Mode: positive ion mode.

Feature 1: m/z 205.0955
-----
115.0537 | 0.16 <C9H7+>
118.0636 | 0.53 <C8H8N+>
132.0799 | 0.22 <C9H10N+>
142.0671 | 0.28
143.0714 | 0.40
144.0790 | 0.48 <C10H10N+>
146.0602 | 1.00 <C9H8NO+>
159.0899 | 0.20 <C10H11N2+ tryptophan immonium>
170.0605 | 0.38 <C11H8NO+>
188.0710 | 0.20 <C11H10NO2+>
-----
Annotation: [M+H]+ of C11H12N2O2, probably Tryptophan, NC(Cc1c[nH]c2ccccc12)C(=O)O. Class: Indoles and derivatives. RT = 0.7 min.
Ranked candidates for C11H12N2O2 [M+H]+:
Tryptophan, NC(Cc1c[nH]c2ccccc12)C(=O)O (0.70)
not listed (0.30)

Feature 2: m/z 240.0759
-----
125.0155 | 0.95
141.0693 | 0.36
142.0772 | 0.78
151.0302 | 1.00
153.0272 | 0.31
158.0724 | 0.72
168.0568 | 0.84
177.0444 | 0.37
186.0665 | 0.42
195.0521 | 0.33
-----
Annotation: By mass alone: 141.0693 C11H9+. No formula scored well. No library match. RT = 0.8 min

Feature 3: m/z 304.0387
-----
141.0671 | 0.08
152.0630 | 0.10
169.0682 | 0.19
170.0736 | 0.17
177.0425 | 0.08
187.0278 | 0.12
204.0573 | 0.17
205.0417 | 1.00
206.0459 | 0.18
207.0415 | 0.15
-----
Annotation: Likely calcium adduct ion: CaC17H12O3+. RT = 0.8 min

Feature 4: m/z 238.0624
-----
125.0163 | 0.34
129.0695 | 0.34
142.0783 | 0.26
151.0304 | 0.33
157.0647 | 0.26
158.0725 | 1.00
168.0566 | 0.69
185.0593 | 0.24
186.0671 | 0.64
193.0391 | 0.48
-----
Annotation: Ion formula probably C12H13ClNO2+. This spectrum alone may not be enough to confirm it. RT = 0.9 min

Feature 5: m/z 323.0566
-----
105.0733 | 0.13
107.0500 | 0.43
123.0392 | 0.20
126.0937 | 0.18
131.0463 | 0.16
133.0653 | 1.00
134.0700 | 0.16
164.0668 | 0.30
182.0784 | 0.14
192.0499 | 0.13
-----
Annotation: Ion formula probably C15H15O6S+. RT = 3.1 min

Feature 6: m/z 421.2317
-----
120.9633 | 0.11
146.9812 | 0.60 <C2H5NaO4P+>
176.0648 | 0.14
180.0433 | 0.10
203.0417 | 0.12
221.0545 | 0.63 <C6H15NaO5P+>
243.0859 | 0.13
321.1423 | 0.98 <C12H27NaO6P+>
322.1483 | 0.13
421.2326 | 1.00 <precursor>
-----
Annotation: [M+Na]+ of C18H39O7P; best candidate, uncertain: Tri(butoxyethyl)phosphate, CCCCOCCOP(=O)(OCCOCCCC)OCCOCCCC. Class: Organic phosphoric acids and derivatives. RT = 0.4 min.
Ranked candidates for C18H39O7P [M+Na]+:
Tri(butoxyethyl)phosphate, CCCCOCCOP(=O)(OCCOCCCC)OCCOCCCC (0.67)
not listed (0.33)

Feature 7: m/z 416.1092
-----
142.0765 | 0.35
177.0461 | 1.00 <C11H10Cl+>
179.0405 | 0.32
193.0437 | 0.34
195.0562 | 0.95 <C11H12ClO+>
205.0442 | 0.76
207.0436 | 0.37
222.0673 | 0.54 <C12H13ClNO+>
223.0488 | 0.38
240.0797 | 0.56 <C12H15ClNO2+>
-----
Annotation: Ion formula probably C18H23ClNO8+. RT = 0.4 min.
Ranked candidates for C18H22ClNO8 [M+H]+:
NC1(c2ccccc2Cl)CCCC(OC2OC(C(=O)O)C(O)C(O)C2O)C1=O (in silico) (0.09)
CC1CN(C(=O)OC2OC(C(=O)O)C(O)C(O)C2O)CCc2ccc(Cl)cc21 (0.06)
not listed (0.85)

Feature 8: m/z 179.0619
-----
98.9999 | 0.12 <C5H4Cl+>
115.0565 | 0.07
116.0604 | 0.05
125.0142 | 1.00 <C7H6Cl+>
127.0126 | 0.26
128.0578 | 0.12
135.0913 | 0.05
141.0717 | 0.14
142.0766 | 0.16
164.0215 | 0.04
-----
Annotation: Composition C11H12Cl+; not identified further. Class: Benzene and substituted derivatives. A better scan would help confirm this. RT = 2.7 min

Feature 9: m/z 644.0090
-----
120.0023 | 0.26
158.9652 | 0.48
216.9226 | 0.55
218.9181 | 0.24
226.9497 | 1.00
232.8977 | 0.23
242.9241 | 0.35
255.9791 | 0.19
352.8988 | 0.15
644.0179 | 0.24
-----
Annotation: Likely inorganic or metal-containing ion. A better scan would help confirm this. RT = 0.2 min

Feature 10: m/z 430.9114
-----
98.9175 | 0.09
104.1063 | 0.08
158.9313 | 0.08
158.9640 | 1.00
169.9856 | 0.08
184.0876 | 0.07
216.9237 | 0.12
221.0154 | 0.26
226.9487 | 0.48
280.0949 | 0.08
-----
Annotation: Likely salt cluster ion: C6O6F9Na4+. A better scan would help confirm this. RT = 0.2 min

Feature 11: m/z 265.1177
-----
101.0637 | 0.05
129.0642 | 0.07 <C5H9N2O2+>
130.0487 | 1.00 <C5H8NO3+>
131.0496 | 0.07
136.0793 | 0.18
147.0791 | 0.13 <C10H11O+>
167.0669 | 0.04
197.0679 | 0.05
216.9776 | 0.06
219.0171 | 0.05
-----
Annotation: [M+H]+ of C13H16N2O4, probably Phenylacetylglutamine, NC(=O)CCC(NC(=O)Cc1ccccc1)C(=O)O. Class: Carboxylic acids and derivatives. RT = 2.0 min.
Ranked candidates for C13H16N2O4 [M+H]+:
Phenylacetylglutamine, NC(=O)CCC(NC(=O)Cc1ccccc1)C(=O)O (0.77)
not listed (0.23)

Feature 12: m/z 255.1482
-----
107.0612 | 0.49 <C6H7N2+>
108.0698 | 0.15
136.1010 | 0.05
137.1064 | 0.09 <C8H13N2+>
142.0763 | 0.05
182.0969 | 0.07 <C13H12N+>
210.0895 | 0.06 <C14H12NO+>
226.1101 | 0.13
227.1166 | 0.12 <C14H15N2O+>
255.1473 | 1.00 <precursor>
-----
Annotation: C16H19N2O+; most likely C16H18N2O as [M+H]+. No structure assigned. RT = 2.8 min

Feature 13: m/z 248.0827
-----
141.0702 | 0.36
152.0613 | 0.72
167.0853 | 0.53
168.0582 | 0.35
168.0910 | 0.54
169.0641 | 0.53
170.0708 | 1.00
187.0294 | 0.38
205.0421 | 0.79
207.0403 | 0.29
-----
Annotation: Candidate ion formulas, none certain: C14H15ClNO+ (63% of fragment height). The first would be C14H14ClNO as [M+H]+. Assuming C14H15ClNO+: fragment formulas: 205.0421 C12H10ClO+, 187.0294 C12H8Cl+, 169.0641 C12H9O+, 168.0582 C9H11ClN+, 167.0853 C13H11+, 141.0702 C11H9+. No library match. RT = 2.6 min

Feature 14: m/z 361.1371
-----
199.1261 | 0.21
200.0953 | 0.15
213.1049 | 0.12
227.1172 | 0.23 <C14H15N2O+>
228.0915 | 0.13
255.1115 | 0.46 <C15H15N2O2+>
273.1216 | 1.00 <C15H17N2O3+>
283.1095 | 0.23
301.1181 | 0.38 <C16H17N2O4+>
318.1106 | 0.13
-----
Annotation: C18H21N2O6+; most likely C18H20N2O6 as [M+H]+. No structure assigned. RT = 3.1 min

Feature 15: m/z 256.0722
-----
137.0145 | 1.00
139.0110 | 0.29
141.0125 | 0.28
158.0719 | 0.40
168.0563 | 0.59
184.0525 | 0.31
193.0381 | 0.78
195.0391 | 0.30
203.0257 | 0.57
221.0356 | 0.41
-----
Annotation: Neutral losses: H2O + NH3 to 221.0356. No formula scored well. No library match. RT = 0.4 min

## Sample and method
Source given for the study: animalia
Instrument: maXis
Preparation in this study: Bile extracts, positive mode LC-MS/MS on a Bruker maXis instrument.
Method: positive mode LC-MS/MS, maXis
Material: bile
Dataset: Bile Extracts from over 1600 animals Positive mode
